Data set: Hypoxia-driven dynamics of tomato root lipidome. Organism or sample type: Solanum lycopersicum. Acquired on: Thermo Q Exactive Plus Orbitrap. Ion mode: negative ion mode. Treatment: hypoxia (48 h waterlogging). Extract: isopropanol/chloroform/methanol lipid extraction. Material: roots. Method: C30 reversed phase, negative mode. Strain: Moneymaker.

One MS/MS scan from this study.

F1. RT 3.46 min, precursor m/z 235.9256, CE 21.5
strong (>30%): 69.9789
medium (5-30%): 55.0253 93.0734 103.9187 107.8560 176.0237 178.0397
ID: Reads as inorganic or metal-containing ion. This scan alone may not settle the call.
